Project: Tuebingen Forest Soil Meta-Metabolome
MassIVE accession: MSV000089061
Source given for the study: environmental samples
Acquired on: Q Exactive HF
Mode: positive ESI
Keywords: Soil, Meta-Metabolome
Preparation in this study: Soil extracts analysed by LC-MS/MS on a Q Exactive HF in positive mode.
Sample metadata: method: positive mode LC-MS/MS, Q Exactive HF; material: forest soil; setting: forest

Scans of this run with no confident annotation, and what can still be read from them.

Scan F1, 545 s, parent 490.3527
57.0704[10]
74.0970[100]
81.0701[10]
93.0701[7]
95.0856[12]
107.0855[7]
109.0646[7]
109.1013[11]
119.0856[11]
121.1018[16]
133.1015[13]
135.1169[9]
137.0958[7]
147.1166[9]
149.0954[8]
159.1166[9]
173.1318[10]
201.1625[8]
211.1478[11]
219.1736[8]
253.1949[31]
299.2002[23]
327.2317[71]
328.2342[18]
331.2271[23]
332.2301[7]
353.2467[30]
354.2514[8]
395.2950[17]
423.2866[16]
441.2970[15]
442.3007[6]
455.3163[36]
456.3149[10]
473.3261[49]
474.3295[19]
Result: Ion formula probably C29H48NO5+.
Peak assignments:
473.3261 C29H45O5+
455.3163 C29H43O4+
395.2950 C27H39O2+
331.2271 C21H31O3+
327.2317 C22H31O2+
299.2002 C20H27O2+
253.1949 C19H25+
211.1478 C16H19+
173.1318 C13H17+
159.1166 C12H15+
149.0954 C10H13O+
147.1166 C11H15+
137.0958 C9H13O+
135.1169 C10H15+
119.0856 C9H11+
109.1013 C8H13+
109.0646 C7H9O+
107.0855 C8H11+
95.0856 C7H11+
93.0701 C7H9+
81.0701 C6H9+
57.0704 C4H9+

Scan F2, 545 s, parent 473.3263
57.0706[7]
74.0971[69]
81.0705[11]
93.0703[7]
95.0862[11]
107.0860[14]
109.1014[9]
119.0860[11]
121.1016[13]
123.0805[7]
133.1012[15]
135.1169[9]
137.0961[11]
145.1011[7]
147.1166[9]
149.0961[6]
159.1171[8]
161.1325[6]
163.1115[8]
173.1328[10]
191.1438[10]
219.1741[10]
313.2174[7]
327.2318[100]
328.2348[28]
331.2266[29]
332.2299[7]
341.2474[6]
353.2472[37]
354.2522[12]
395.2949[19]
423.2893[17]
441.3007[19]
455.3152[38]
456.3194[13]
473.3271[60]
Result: Ion formula probably C29H45O5+.
Peak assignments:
473.3271 precursor
455.3152 C29H43O4+
441.3007 C28H41O4+
423.2893 C28H39O3+
395.2949 C27H39O2+
353.2472 C24H33O2+
341.2474 C23H33O2+
331.2266 C21H31O3+
327.2318 C22H31O2+
313.2174 C21H29O2+
219.1741 C15H23O+
191.1438 C13H19O+
173.1328 C13H17+
163.1115 C11H15O+
161.1325 C12H17+
159.1171 C12H15+
149.0961 C10H13O+
147.1166 C11H15+
145.1011 C11H13+
137.0961 C9H13O+
135.1169 C10H15+
123.0805 C8H11O+
119.0860 C9H11+
109.1014 C8H13+
107.0860 C8H11+
95.0862 C7H11+
93.0703 C7H9+
81.0705 C6H9+
57.0706 C4H9+

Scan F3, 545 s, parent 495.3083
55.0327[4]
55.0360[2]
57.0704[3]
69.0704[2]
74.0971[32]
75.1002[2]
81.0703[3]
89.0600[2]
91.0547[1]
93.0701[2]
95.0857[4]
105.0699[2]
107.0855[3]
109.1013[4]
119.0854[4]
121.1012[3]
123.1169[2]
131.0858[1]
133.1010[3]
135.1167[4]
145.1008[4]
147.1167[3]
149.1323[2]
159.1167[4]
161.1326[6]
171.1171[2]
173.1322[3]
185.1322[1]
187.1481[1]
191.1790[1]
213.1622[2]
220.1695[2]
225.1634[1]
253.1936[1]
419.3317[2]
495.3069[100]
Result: Ion formula probably C29H44NaO5+. This ion alone may not settle the call.

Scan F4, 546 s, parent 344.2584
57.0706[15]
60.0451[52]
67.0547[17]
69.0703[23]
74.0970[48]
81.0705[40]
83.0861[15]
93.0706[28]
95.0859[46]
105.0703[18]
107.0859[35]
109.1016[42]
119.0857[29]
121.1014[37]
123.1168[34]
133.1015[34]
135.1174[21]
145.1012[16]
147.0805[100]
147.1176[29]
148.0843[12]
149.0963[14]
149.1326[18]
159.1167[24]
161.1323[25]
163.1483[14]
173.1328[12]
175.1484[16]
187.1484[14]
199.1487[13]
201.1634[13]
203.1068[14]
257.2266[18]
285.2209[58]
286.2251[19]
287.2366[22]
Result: Ion C22H34NO2+, likely [M+H]+ of C22H33NO2; structure open.
Peak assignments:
287.2366 C20H31O+
285.2209 C20H29O+
257.2266 C19H29+
203.1068 C13H15O2+
201.1634 C15H21+
199.1487 C15H19+
187.1484 C14H19+
175.1484 C13H19+
173.1328 C13H17+
163.1483 C12H19+
161.1323 C12H17+
159.1167 C12H15+
149.1326 C11H17+
149.0963 C10H13O+
147.1176 C11H15+
147.0805 C10H11O+
145.1012 C11H13+
135.1174 C10H15+
123.1168 C9H15+
119.0857 C9H11+
109.1016 C8H13+
107.0859 C8H11+
105.0703 C8H9+
95.0859 C7H11+
93.0706 C7H9+
83.0861 C6H11+
81.0705 C6H9+
74.0970 C4H12N+
69.0703 C5H9+
67.0547 C5H7+
60.0451 C2H6NO+
57.0706 C4H9+

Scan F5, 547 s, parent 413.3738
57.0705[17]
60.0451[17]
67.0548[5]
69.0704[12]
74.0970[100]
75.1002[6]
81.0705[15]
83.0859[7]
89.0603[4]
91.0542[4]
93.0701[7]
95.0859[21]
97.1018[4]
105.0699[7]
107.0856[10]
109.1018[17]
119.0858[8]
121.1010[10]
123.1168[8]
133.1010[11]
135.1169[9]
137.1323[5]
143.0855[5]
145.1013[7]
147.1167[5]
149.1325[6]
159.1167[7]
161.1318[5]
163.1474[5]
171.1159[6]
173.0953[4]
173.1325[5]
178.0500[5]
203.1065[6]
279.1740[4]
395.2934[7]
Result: Ion formula probably C24H49N2O3+. This ion alone may not settle the call.
Peak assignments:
173.1325 C13H17+
173.0953 C12H13O+
163.1474 C12H19+
161.1318 C12H17+
159.1167 C12H15+
149.1325 C11H17+
147.1167 C11H15+
145.1013 C11H13+
143.0855 C11H11+
137.1323 C10H17+
135.1169 C10H15+
123.1168 C9H15+
119.0858 C9H11+
109.1018 C8H13+
107.0856 C8H11+
105.0699 C8H9+
97.1018 C7H13+
95.0859 C7H11+
93.0701 C7H9+
91.0542 C7H7+
83.0859 C6H11+
81.0705 C6H9+
74.0970 C4H12N+
69.0704 C5H9+
67.0548 C5H7+
60.0451 C2H6NO+
57.0705 C4H9+

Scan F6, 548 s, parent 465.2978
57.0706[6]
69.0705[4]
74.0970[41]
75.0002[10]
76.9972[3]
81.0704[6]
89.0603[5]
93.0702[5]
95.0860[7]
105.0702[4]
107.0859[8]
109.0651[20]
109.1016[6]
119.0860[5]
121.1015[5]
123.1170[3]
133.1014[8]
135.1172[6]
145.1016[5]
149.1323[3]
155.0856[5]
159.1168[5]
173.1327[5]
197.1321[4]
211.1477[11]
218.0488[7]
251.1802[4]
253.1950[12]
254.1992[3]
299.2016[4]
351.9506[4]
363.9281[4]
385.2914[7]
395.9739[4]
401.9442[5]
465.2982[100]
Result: Ion formula probably C28H42NaO4+. This ion alone may not settle the call.
Peak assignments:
465.2982 precursor
299.2016 C20H27O2+
253.1950 C19H25+
251.1802 C19H23+
211.1477 C16H19+
197.1321 C15H17+
173.1327 C13H17+
159.1168 C12H15+
155.0856 C12H11+
149.1323 C11H17+
145.1016 C11H13+
135.1172 C10H15+
123.1170 C9H15+
119.0860 C9H11+
109.1016 C8H13+
109.0651 C7H9O+
107.0859 C8H11+
105.0702 C8H9+
95.0860 C7H11+
93.0702 C7H9+
81.0704 C6H9+
69.0705 C5H9+
57.0706 C4H9+

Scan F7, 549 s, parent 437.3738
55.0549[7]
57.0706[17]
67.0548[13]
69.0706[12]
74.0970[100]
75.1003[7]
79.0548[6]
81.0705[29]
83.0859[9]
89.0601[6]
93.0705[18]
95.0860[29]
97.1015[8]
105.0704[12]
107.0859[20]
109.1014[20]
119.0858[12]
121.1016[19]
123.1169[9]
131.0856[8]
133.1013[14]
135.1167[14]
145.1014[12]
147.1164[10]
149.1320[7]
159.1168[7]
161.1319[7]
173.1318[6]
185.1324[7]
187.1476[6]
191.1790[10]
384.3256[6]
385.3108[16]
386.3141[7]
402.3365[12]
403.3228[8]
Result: Ion formula probably C26H49N2O3+. This ion alone may not settle the call.
Peak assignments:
402.3365 C26H44NO2+
384.3256 C26H42NO+
191.1790 C14H23+
187.1476 C14H19+
185.1324 C14H17+
173.1318 C13H17+
161.1319 C12H17+
159.1168 C12H15+
149.1320 C11H17+
147.1164 C11H15+
145.1014 C11H13+
135.1167 C10H15+
131.0856 C10H11+
123.1169 C9H15+
119.0858 C9H11+
109.1014 C8H13+
107.0859 C8H11+
105.0704 C8H9+
97.1015 C7H13+
95.0860 C7H11+
93.0705 C7H9+
83.0859 C6H11+
81.0705 C6H9+
79.0548 C6H7+
74.0970 C4H12N+
69.0706 C5H9+
67.0548 C5H7+
57.0706 C4H9+
55.0549 C4H7+

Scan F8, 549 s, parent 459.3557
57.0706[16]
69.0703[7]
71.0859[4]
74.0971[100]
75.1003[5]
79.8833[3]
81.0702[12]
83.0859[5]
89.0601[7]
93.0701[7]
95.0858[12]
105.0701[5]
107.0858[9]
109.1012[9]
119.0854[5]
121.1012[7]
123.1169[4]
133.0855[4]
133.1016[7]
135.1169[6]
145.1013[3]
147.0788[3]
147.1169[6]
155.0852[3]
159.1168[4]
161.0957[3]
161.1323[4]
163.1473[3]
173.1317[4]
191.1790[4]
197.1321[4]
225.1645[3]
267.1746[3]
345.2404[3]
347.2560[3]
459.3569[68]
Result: Low-mass fragments fit 147.1169 C11H15+, 135.1169 C10H15+, 119.0854 C9H11+, 109.1012 C8H13+, 107.0858 C8H11+, 95.0858 C7H11+, 93.0701 C7H9+, 89.0601 C4H9O2+, 81.0702 C6H9+, 69.0703 C5H9+.

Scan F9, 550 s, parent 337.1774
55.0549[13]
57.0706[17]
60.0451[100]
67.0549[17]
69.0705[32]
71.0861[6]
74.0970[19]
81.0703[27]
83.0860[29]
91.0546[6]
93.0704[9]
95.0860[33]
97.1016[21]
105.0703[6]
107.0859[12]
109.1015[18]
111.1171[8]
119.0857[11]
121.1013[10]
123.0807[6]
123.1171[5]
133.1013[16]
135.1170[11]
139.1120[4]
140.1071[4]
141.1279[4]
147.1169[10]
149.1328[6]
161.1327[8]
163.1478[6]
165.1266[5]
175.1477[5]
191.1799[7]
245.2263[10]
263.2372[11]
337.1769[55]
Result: Ion formula probably C20H26NaO3+. This scan alone may not settle the call.
Peak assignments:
337.1769 precursor
191.1799 C14H23+
175.1477 C13H19+
163.1478 C12H19+
161.1327 C12H17+
149.1328 C11H17+
147.1169 C11H15+
141.1279 C9H17O+
139.1120 C9H15O+
135.1170 C10H15+
123.1171 C9H15+
123.0807 C8H11O+
119.0857 C9H11+
111.1171 C8H15+
109.1015 C8H13+
107.0859 C8H11+
105.0703 C8H9+
97.1016 C7H13+
95.0860 C7H11+
93.0704 C7H9+
91.0546 C7H7+
83.0860 C6H11+
81.0703 C6H9+
71.0861 C5H11+
69.0705 C5H9+
67.0549 C5H7+
57.0706 C4H9+
55.0549 C4H7+

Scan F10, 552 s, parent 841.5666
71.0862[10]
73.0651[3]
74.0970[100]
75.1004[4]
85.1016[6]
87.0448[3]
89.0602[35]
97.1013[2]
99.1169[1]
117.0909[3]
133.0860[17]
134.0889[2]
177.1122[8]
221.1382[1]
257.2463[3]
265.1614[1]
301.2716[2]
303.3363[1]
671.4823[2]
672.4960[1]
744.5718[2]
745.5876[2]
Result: Low-mass fragments fit 89.0602 C4H9O2+, 85.1016 C6H13+. Possible markers: 89.0602 (polyethylene glycol unit).

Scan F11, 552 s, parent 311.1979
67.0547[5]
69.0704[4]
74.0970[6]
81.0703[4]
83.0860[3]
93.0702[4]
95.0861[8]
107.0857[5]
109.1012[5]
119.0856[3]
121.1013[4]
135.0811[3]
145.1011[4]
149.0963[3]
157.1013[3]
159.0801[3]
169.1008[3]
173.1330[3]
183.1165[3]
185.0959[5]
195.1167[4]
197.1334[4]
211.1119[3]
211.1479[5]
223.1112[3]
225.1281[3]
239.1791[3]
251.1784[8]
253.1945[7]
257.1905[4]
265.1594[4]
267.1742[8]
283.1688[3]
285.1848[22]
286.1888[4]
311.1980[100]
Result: The ion is C19H28NaO2+. This ion alone may not settle the call.
Peak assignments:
311.1980 precursor
257.1905 C18H25O+
253.1945 C19H25+
239.1791 C18H23+
211.1479 C16H19+
197.1334 C15H17+
185.0959 C13H13O+
183.1165 C14H15+
173.1330 C13H17+
169.1008 C13H13+
159.0801 C11H11O+
157.1013 C12H13+
149.0963 C10H13O+
145.1011 C11H13+
135.0811 C9H11O+
119.0856 C9H11+
109.1012 C8H13+
107.0857 C8H11+
95.0861 C7H11+
93.0702 C7H9+
83.0860 C6H11+
81.0703 C6H9+
69.0704 C5H9+
67.0547 C5H7+

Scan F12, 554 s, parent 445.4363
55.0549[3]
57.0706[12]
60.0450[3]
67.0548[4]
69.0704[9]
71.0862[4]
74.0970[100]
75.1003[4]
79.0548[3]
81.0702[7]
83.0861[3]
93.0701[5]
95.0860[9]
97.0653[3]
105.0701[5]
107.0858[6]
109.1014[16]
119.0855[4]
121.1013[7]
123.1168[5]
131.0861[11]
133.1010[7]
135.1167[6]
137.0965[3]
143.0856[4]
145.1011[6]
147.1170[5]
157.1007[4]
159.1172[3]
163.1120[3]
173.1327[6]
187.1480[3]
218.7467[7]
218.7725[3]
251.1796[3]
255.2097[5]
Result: Low-mass fragments fit 173.1327 C13H17+, 147.1170 C11H15+, 145.1011 C11H13+, 135.1167 C10H15+, 131.0861 C10H11+, 109.1014 C8H13+, 107.0858 C8H11+, 105.0701 C8H9+, 95.0860 C7H11+, 81.0702 C6H9+, 69.0704 C5H9+.

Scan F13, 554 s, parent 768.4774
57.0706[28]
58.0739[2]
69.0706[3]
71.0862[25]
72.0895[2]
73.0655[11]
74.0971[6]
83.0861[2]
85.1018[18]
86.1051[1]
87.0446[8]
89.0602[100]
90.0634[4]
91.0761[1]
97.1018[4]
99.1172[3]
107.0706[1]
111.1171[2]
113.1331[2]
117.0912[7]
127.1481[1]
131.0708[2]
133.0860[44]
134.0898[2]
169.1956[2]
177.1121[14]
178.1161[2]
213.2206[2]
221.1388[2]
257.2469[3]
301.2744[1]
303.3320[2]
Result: Ion formula probably C34H74NO15S+.
Chance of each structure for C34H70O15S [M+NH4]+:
CCCCCCCCCCCCOCCOCCOCCOCCOCCOCCOCCOCCOCCOCCOCCOS(=O)(=O)O 49%
something else 51%
Peak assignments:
177.1121 C8H17O4+
117.0912 C6H13O2+
89.0602 C4H9O2+
87.0446 C4H7O2+
85.1018 C6H13+
73.0655 C4H9O+
71.0862 C5H11+
57.0706 C4H9+

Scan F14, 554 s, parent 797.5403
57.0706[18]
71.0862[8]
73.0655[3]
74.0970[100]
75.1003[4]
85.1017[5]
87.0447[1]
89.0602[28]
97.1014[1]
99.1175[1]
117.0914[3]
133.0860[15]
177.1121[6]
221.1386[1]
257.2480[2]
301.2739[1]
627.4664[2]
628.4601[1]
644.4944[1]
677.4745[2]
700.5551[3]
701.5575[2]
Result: Low-mass fragments fit 89.0602 C4H9O2+. Possible markers: 89.0602 (polyethylene glycol unit).

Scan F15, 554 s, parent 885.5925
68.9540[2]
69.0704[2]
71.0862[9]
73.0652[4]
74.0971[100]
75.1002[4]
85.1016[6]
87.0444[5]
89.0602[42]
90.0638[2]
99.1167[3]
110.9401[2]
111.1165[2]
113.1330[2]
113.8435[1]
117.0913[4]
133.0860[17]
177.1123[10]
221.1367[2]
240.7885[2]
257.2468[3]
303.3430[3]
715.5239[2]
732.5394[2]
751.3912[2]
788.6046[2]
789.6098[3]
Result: Low-mass fragments fit 89.0602 C4H9O2+, 85.1016 C6H13+. Possible markers: 89.0602 (polyethylene glycol unit).

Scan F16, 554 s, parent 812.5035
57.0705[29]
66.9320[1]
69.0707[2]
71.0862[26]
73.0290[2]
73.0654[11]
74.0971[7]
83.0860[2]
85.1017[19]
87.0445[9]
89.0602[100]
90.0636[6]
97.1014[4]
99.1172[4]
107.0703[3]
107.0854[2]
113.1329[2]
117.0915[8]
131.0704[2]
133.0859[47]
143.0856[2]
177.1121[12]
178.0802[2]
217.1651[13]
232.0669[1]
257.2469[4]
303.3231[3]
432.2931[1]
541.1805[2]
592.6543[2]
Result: Tentatively CCCCCCCCCCCCOCCOCCOCCOCCOCCOCCOCCOCCOCCOCCOCCOCCOS(=O)(=O)O or a related isomer (C36H74O16S, [M+NH4]+).
Chance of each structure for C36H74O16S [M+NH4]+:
CCCCCCCCCCCCOCCOCCOCCOCCOCCOCCOCCOCCOCCOCCOCCOCCOS(=O)(=O)O 53%
something else 47%
Peak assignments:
177.1121 C8H17O4+
117.0915 C6H13O2+
89.0602 C4H9O2+
87.0445 C4H7O2+
85.1017 C6H13+
73.0654 C4H9O+
71.0862 C5H11+
57.0705 C4H9+
